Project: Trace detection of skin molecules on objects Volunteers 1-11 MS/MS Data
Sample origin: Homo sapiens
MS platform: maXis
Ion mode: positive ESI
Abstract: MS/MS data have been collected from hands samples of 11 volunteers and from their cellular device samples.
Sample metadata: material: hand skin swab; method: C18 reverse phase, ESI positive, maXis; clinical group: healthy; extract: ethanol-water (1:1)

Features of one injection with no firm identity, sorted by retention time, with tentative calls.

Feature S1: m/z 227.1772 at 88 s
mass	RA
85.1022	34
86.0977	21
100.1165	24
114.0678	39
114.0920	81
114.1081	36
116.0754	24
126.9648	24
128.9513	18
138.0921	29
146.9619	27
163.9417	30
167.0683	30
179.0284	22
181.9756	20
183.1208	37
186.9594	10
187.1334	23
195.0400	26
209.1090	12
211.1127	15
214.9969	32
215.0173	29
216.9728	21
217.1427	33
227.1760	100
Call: Ion formula probably C12H23N2O2+. Much of the strong signal is not assigned to this ion.

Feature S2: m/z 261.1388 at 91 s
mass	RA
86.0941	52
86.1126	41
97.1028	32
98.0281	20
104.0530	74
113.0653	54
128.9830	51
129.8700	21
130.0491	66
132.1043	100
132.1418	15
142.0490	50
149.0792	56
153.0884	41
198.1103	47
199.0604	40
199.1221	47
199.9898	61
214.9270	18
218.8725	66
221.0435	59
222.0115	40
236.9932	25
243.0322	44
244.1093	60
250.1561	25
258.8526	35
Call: Mass differences fit NH3 to 244.1093.

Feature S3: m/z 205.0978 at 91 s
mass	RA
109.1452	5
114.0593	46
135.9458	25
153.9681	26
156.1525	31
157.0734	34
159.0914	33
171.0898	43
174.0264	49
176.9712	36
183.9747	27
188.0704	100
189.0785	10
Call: Mass differences fit NH3 to 188.0704, CH2O2 to 159.0914. By mass alone: 159.0914 C10H11N2+. Commonly read as 159.0914 (tryptophan immonium), though other structures fit.

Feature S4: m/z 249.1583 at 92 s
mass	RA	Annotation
135.0558	19
136.0731	100	C6H11NNaO+
136.8677	9
137.0820	22
180.9494	10
231.9860	22
232.0708	27
232.9321	19
237.2348	10
249.1562	71	C12H22N2NaO2+ (precursor)
Call: Ion formula probably C12H22N2NaO2+. This ion alone may not settle the call. Estimated probability 0.70.

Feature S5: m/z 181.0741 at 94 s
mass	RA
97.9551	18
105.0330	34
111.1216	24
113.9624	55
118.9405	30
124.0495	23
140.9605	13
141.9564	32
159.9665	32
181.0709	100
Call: Ion formula probably C7H9N4O2+. The call may need more than this one scan. Much of the strong signal is not assigned to this ion.

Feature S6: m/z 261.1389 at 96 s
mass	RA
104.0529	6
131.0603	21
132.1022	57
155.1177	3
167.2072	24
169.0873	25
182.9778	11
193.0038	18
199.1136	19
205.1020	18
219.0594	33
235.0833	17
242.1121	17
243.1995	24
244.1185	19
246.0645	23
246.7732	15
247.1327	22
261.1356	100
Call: By mass alone: 132.1022 C6H14NO2+, 131.0603 C8H7N2+.

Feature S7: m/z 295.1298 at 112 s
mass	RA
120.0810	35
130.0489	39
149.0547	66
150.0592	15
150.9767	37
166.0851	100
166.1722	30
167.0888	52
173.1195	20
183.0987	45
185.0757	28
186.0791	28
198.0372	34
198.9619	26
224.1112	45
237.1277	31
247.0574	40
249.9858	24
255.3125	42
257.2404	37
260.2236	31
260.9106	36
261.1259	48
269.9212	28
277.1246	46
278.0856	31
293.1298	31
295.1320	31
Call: Ion formula probably C14H19N2O5+. A better scan would help confirm this.

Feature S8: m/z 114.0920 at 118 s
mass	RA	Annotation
79.0491	10
86.0590	27	C4H8NO+ (loss of C2H4)
114.0923	100	C6H12NO+ (precursor)
Call: Likely formula C6H11NO ([M+H]+, ion C6H12NO+). A better scan would help confirm this. Estimated probability 0.87.
Structure candidates for C6H11NO [M+H]+, most likely first: 1-Ethyl-2-pyrrolidinone, CCN1CCCC1=O, p=0.22; 1-(azetidin-1-yl)propan-2-one, CC(=O)CN1CCC1, p=0.03; none of these, p=0.75

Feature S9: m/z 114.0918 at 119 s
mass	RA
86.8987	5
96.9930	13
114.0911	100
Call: The ion is C6H12NO+. A better scan would help confirm this.

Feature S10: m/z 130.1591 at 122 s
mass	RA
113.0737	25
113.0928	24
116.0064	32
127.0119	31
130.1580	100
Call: Ion formula probably C8H20N+. A better scan would help confirm this. Much of the strong signal is not assigned to this ion.

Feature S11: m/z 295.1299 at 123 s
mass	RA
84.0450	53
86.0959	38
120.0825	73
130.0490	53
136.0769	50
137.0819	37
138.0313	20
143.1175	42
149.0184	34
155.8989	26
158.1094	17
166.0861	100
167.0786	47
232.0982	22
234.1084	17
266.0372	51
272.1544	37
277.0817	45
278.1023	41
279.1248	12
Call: Mass differences fit C5H7NO3 to 166.0861. By mass alone: 86.0959 C5H12N+, 84.0450 C4H6NO+. Commonly read as 86.0959 (leucine or isoleucine immonium), 84.0450 (glutamate or glutamine fragment), though other structures fit.

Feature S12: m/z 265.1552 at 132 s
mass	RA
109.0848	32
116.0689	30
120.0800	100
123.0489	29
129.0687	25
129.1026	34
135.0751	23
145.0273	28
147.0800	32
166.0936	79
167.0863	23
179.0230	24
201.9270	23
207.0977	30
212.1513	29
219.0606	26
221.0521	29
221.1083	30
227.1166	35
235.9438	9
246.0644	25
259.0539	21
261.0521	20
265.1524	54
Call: By mass alone: 129.1026 C6H13N2O+, 120.0800 C8H10N+. Commonly read as 120.0800 (phenylalanine immonium), though other structures fit.

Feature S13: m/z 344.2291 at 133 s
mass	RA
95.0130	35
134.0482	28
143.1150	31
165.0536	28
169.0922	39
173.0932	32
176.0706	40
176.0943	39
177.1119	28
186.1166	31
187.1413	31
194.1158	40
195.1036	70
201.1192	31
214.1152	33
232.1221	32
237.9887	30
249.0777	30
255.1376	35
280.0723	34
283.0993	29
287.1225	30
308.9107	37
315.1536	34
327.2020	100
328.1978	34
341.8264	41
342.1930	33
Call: By mass alone: 95.0130 C5H3O2+.

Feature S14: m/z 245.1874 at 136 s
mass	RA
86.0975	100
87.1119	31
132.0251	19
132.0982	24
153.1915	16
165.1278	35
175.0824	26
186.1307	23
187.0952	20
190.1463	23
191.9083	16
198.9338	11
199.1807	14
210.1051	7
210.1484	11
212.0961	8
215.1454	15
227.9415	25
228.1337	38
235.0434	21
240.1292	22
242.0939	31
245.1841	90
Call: Ion formula probably C12H25N2O3+.

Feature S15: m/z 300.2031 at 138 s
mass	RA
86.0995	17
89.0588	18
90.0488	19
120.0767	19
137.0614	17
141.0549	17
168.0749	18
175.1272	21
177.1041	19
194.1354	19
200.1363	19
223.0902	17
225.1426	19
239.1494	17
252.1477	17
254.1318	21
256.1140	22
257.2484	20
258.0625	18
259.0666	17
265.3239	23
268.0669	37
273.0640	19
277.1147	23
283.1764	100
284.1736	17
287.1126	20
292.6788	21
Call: Ion formula probably C12H30NO7+. The call may need more than this one scan. Much of the strong signal is not assigned to this ion.

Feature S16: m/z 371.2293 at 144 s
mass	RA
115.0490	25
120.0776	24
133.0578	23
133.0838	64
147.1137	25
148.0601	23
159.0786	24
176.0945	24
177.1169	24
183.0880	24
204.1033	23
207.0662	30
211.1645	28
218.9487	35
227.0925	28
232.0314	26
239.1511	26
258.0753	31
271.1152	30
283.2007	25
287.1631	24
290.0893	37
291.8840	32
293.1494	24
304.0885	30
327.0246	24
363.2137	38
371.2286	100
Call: Ion formula probably C16H35O9+. A better scan would help confirm this. Much of the strong signal is not assigned to this ion.

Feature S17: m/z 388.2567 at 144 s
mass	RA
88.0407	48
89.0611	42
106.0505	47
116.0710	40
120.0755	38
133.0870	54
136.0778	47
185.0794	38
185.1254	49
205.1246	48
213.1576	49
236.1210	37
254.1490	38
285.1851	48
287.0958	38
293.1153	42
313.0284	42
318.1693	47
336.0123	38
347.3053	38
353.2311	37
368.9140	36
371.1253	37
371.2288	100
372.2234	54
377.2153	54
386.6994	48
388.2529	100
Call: Ion formula probably C16H38NO9+. The call may need more than this one scan. Much of the strong signal is not assigned to this ion.

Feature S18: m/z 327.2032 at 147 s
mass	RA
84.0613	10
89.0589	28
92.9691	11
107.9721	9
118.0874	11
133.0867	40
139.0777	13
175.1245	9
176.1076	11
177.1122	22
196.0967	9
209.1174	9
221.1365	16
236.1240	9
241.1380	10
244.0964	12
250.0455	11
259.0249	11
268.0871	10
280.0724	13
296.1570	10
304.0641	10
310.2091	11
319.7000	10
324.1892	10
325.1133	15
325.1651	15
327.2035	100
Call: [M+H]+ of C14H30O8; best candidate, uncertain: heptaethylene glycol, OCCOCCOCCOCCOCCOCCOCCO.

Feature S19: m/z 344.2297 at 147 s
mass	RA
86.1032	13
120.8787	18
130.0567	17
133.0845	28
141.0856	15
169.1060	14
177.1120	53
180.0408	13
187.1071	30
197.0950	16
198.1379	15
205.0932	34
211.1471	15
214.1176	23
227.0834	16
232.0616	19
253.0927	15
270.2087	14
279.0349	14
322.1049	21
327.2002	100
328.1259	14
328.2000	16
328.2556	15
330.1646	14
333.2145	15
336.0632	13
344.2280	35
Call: Ion formula probably C14H34NO8+. The call may need more than this one scan. Much of the strong signal is not assigned to this ion.
